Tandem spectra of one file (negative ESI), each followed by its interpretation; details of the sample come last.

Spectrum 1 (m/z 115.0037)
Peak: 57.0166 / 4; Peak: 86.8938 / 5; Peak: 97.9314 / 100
Ion formula probably C4H3O4-. The spectrum may be mixed. Retention 10.5 min. CE 40.

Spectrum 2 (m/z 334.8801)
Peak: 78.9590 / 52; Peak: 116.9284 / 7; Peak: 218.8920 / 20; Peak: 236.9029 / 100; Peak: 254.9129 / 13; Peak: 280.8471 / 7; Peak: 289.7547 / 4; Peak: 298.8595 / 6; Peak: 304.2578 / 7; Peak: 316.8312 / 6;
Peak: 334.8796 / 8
Likely inorganic or metal-containing ion. Confidence 0.80. Retention 10.5 min. CE 40.

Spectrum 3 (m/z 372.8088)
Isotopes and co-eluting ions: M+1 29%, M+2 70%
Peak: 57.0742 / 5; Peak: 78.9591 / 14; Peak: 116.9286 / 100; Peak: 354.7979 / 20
Likely inorganic or metal-containing ion. Confidence 0.65. Retention 10.5 min. CE 40.

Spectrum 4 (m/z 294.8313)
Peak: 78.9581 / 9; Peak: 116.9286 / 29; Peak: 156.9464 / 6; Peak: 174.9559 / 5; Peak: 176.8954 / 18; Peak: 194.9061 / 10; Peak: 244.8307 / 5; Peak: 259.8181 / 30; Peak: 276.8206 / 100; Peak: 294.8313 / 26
Likely inorganic or metal-containing ion. Confidence 0.80. Retention 10.5 min. CE 40.

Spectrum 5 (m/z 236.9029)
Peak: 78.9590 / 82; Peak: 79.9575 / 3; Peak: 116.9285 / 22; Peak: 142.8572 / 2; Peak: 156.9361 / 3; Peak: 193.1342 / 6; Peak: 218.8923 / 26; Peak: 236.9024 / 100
Likely inorganic or metal-containing ion. Confidence 0.80. The spectrum may be mixed. Retention 10.5 min. CE 40.

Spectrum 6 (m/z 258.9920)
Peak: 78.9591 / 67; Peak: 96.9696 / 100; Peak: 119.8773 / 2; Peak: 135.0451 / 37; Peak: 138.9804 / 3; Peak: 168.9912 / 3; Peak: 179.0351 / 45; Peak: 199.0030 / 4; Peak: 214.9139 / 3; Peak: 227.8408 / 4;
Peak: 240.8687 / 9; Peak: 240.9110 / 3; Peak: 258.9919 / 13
Likely inorganic or metal-containing ion. Confidence 0.80. The spectrum may be mixed. Retention 10.5 min. CE 40.

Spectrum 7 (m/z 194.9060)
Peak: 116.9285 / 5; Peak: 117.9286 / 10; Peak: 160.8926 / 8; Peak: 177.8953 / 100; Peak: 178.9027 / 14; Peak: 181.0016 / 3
Likely inorganic or metal-containing ion. Confidence 0.80. Retention 10.5 min. CE 40.

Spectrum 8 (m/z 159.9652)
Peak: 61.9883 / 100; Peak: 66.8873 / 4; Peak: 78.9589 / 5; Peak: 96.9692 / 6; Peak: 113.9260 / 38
Reads as salt cluster ion (H3NO7P-). Confidence 0.97. Retention 10.5 min. CE 40.

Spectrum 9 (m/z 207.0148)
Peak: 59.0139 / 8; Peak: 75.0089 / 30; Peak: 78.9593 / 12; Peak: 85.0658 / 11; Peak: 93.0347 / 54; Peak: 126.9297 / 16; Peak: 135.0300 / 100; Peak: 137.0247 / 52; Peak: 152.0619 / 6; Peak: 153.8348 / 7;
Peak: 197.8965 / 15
Ion C6H7O8-, likely [M-H]- of C6H8O8; structure open. Retention 10.5 min. CE 40.

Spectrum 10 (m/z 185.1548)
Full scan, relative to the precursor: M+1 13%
Peak: 90.8702 / 6; Peak: 106.8926 / 5; Peak: 141.0919 / 14 (C8H13O2-); Peak: 185.1548 / 100 (C11H21O2- precursor)
Ion C11H21O2-, likely [M-H]- of C11H22O2; structure open. Confidence 0.79. Retention 10.5 min. CE 40.

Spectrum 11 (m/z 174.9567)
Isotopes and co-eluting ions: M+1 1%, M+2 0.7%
Peak: 78.9590 / 79 (O3P- metaphosphate); Peak: 156.9462 / 100 (CH3O5P2-); Peak: 174.9576 / 21 (CH5O6P2- precursor)
[M-H]- of CH6O6P2, probably Medronic acid, O=P(O)(O)CP(=O)(O)O. Likely class: Organic phosphonic acids and derivatives. Confidence 0.81. Retention 10.5 min. CE 40.
Chance of each structure for CH6O6P2 [M-H]-: Medronic acid, O=P(O)(O)CP(=O)(O)O 81%; other 19%

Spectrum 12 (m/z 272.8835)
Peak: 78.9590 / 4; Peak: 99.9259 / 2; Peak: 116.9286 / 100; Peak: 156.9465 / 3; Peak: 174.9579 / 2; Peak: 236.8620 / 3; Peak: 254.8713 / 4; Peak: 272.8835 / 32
Likely inorganic or metal-containing ion. A better scan would help confirm this. Confidence 0.78. Retention 10.5 min. CE 40.

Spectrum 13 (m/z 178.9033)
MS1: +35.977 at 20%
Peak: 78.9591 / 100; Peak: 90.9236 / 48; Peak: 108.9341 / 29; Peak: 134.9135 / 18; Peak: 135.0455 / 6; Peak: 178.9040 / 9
Likely inorganic or metal-containing ion. Confidence 0.80. Retention 10.5 min. CE 40.

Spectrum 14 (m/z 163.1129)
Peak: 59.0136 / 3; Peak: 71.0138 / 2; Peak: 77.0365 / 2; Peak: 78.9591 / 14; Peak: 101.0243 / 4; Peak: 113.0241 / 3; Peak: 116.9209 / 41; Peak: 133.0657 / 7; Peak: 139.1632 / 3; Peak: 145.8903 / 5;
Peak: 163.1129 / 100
Ion formula probably C11H15O-. The spectrum may be mixed. Retention 10.5 min. CE 40.

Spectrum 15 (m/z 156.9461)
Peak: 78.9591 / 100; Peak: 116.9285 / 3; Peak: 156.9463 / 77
Likely inorganic or metal-containing ion. Confidence 0.80. The spectrum may be mixed. Retention 10.5 min. CE 40.

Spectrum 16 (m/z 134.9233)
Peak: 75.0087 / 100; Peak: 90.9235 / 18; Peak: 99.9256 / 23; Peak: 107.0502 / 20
Likely inorganic or metal-containing ion. Confidence 0.80. The spectrum may be mixed. Retention 10.5 min. CE 40.

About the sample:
Acquired on: Thermo Q Exactive HF-X Orbitrap
Run type: pooled QC
Method: negative ion data-dependent MS/MS
Sample: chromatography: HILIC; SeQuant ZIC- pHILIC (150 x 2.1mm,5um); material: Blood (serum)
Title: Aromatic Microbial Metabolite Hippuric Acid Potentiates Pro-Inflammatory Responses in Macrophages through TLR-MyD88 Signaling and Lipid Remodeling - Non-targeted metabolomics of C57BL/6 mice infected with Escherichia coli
